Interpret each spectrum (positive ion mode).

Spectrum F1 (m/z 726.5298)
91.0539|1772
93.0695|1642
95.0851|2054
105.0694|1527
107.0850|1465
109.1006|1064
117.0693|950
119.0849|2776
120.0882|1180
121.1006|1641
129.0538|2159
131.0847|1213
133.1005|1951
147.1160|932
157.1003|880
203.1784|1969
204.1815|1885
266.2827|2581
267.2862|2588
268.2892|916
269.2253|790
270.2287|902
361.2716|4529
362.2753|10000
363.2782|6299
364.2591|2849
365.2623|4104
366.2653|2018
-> Ion formula probably C41H75NO7P+. What was isolated is the M+2 isotope of that ion. Observed at 3139 s.

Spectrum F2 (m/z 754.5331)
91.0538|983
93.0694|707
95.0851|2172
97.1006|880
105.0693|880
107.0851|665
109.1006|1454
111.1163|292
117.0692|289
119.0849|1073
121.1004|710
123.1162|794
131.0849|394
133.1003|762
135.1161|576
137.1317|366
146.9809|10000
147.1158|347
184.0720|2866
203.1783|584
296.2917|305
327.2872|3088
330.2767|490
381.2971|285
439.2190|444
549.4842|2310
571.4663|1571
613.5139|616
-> Fragment formulas: 549.4842 C35H65O4+, 327.2872 C20H39O3+, 184.0720 C5H15NO4P+. Composition C42H77NO8P+; not identified further. Likely class: Glycerophospholipids. Observed at 3141 s.

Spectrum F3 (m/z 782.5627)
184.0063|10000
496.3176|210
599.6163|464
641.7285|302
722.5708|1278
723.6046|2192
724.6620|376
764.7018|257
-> Ion formula probably C44H81NO8P+. This scan alone may not settle the call. Observed at 3191 s.

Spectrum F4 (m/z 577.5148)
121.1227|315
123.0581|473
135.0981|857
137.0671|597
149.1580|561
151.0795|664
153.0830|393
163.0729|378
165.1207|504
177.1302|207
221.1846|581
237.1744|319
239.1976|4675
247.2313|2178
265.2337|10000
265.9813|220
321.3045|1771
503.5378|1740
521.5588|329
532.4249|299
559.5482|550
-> Composition C37H69O4+; not identified further. This scan alone may not settle the call. Observed at 3233 s.

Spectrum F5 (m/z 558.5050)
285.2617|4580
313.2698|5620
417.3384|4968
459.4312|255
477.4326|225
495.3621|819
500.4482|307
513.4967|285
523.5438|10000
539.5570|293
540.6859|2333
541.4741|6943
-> Ion formula probably C33H68NO5+. Much of the strong signal is not assigned to this ion. Observed at 3337 s.

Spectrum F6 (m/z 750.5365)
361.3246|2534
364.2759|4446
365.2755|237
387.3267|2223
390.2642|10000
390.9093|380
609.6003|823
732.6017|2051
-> Composition C43H77NO7P+; not identified further. This scan alone may not settle the call. Observed at 3209 s.

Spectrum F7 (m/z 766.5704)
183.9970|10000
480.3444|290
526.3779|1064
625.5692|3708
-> Ion formula probably C44H81NO7P+. This scan alone may not settle the call. Much of the strong signal is not assigned to this ion. Observed at 3149 s.

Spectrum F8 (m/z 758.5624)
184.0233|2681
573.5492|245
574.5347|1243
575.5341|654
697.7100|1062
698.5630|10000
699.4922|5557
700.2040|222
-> Precursor loses C3H9N to 699.4922. Ion formula probably C42H81NO8P+. This ion alone may not settle the call. Observed at 3215 s.

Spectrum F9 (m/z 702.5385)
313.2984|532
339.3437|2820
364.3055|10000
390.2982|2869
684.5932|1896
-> Ion formula probably C39H77NO7P+. This scan alone may not settle the call. Observed at 3336 s.

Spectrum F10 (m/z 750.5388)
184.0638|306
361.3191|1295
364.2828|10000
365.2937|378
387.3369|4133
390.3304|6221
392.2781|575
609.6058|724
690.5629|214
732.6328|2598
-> Composition C43H77NO7P+; not identified further. Likely class: Glycerophospholipids. This scan alone may not settle the call. Observed at 3271 s.

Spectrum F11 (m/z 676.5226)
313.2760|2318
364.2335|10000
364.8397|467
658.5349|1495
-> Composition C37H75NO7P+; not identified further. This scan alone may not settle the call. Observed at 3329 s.

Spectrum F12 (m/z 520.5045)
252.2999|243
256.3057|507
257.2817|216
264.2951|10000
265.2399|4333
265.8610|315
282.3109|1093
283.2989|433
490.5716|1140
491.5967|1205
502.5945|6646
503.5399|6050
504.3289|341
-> Composition C34H66NO2+; not identified further. This scan alone may not settle the call. Much of the strong signal is not assigned to this ion. Observed at 3181 s.

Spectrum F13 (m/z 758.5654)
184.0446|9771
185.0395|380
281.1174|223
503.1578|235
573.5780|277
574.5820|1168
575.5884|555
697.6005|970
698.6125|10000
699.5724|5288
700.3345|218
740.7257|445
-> Ion formula probably C42H81NO8P+. Observed at 3283 s.

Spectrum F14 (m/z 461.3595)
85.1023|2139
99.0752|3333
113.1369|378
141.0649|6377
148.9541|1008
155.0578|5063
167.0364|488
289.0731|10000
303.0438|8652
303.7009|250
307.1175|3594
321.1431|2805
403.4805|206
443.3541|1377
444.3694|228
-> Ion formula probably C29H49O4+. This scan alone may not settle the call. Much of the strong signal is not assigned to this ion. Observed at 3167 s.

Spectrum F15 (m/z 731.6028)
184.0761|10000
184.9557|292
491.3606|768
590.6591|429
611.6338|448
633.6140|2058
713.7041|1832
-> Ion formula probably C41H84N2O6P+. This scan alone may not settle the call. Observed at 3305 s.

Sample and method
Organism or sample type: Mus musculus
Instrument: LTQ Orbitrap Velos Pro
Method: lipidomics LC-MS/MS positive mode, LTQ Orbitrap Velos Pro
Time: 1 days
Material: lung
Dataset: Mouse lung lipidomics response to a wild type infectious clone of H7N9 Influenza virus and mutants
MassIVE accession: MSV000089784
